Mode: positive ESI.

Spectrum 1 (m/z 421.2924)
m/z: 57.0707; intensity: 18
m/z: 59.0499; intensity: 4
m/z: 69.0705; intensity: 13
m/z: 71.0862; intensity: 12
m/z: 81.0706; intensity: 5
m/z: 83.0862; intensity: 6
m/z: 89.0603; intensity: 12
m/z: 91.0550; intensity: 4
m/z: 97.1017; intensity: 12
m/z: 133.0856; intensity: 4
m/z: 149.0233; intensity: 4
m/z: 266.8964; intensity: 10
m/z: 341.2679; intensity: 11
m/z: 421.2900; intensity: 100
By mass alone: 97.1017 C7H13+, 91.0550 C7H7+, 89.0603 C4H9O2+, 83.0862 C6H11+, 81.0706 C6H9+, 71.0862 C5H11+, 69.0705 C5H9+, 59.0499 C3H7O+. Commonly read as 91.0550 (benzyl or tropylium), 89.0603 (polyethylene glycol unit), though other structures fit. It comes off at 32.4 min.

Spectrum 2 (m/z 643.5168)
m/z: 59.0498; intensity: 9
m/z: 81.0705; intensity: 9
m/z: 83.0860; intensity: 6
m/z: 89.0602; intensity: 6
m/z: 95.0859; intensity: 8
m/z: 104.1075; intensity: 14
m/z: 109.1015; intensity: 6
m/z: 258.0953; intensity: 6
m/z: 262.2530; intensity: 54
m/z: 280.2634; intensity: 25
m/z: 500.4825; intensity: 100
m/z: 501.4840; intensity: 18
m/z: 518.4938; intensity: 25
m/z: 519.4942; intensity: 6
Ion formula C36H72N2O5P+; adduct and structure open. It comes off at 32.4 min.

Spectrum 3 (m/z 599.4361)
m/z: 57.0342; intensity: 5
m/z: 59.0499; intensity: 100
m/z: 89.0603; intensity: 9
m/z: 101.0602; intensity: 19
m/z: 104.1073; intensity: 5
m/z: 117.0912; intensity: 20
Tentatively CC(O)COC(C)COC(C)COC(C)COC(C)COCC(C)OCC(C)OCC(C)OCC(C)OCC(C)O or a related isomer (C30H62O11, [M+H]+). Likely class: Organooxygen compounds. It comes off at 32.3 min.
Peak assignments: 117.0912 C6H13O2+ | 101.0602 C5H9O2+ | 89.0603 C4H9O2+ | 59.0499 C3H7O+ | 57.0342 C3H5O+
Possible structures for C30H62O11 [M+H]+ (probability): PPG (10), CC(O)COC(C)COC(C)COC(C)COC(C)COC(C)COC(C)COC(C)COC(C)COC(C)CO: 30% | CC(O)COC(C)COC(C)COC(C)COC(C)COCC(C)OCC(C)OCC(C)OCC(C)OCC(C)O: 13% | none of these: 57%

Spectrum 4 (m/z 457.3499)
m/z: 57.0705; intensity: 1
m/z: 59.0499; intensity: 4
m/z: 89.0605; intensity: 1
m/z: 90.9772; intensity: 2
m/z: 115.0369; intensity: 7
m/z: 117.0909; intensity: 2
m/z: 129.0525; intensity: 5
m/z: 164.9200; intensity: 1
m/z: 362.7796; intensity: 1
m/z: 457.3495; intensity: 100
Tentative composition C24H50NaO6+. It comes off at 32.4 min.
Peak assignments: 457.3495 precursor | 129.0525 C4H10NaO3+ | 117.0909 C6H13O2+ | 115.0369 C3H8NaO3+ | 59.0499 C3H7O+ | 57.0705 C4H9+

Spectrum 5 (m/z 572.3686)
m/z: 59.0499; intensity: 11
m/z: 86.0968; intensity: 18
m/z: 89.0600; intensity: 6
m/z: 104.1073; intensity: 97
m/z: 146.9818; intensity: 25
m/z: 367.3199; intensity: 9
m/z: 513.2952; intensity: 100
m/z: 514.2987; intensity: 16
Ion formula C28H56NNaO7P+; adduct and structure open. Likely class: Glycerophospholipids. It comes off at 32.4 min.
Peak assignments: 367.3199 C21H44NaO3+ | 146.9818 C2H5NaO4P+ | 104.1073 C5H14NO+ | 86.0968 C5H12N+ | 59.0499 C3H7O+

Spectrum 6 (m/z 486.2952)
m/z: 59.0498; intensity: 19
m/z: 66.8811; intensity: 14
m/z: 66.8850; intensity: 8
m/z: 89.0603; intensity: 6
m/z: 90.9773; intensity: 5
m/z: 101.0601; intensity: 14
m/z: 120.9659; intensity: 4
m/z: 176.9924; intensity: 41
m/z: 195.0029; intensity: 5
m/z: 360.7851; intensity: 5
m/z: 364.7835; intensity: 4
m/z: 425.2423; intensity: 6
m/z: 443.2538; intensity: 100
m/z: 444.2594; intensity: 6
Likely the lipid LPE O-18:2 (C23H46NO6P, [M+Na]+). It comes off at 32.4 min.
Peak assignments: 443.2538 C21H41NaO6P+ (loss of C2H5N) | 195.0029 C3H9NaO6P+ | 176.9924 C3H7NaO5P+ | 101.0601 C5H9O2+ | 59.0498 C3H7O+

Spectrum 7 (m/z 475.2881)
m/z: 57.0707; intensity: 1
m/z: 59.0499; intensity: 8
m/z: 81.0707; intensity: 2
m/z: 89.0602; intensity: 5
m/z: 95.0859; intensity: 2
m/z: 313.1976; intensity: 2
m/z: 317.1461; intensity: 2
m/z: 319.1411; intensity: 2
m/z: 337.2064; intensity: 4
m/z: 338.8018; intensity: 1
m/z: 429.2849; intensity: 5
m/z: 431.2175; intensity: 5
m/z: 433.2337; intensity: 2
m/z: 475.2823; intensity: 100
Mass differences fit CH2O2 to 429.2849. By mass alone: 95.0859 C7H11+, 89.0602 C4H9O2+, 59.0499 C3H7O+. Commonly read as 89.0602 (polyethylene glycol unit), though other structures fit. It comes off at 32.3 min.

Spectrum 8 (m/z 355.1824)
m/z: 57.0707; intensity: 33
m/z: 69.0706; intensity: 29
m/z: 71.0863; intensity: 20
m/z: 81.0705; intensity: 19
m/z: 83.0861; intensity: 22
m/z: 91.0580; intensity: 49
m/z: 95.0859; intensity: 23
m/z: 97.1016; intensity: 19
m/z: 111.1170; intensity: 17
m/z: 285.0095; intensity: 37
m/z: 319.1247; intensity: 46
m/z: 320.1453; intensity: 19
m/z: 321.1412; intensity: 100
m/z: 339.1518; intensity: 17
Mass differences fit H2O + NH3 to 320.1453. By mass alone: 111.1170 C8H15+, 97.1016 C7H13+, 95.0859 C7H11+, 83.0861 C6H11+, 81.0705 C6H9+, 71.0863 C5H11+, 69.0706 C5H9+. It comes off at 32.4 min.

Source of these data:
Sample origin: Bathymodiolus childressi
Mass spectrometer: Q Exactive
Preparation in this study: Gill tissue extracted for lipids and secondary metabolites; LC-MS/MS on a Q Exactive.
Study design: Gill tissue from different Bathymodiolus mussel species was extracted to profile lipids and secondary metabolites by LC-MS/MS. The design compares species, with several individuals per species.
Sample: material: gill tissue
Project: Bathymodiolus comp
Accession: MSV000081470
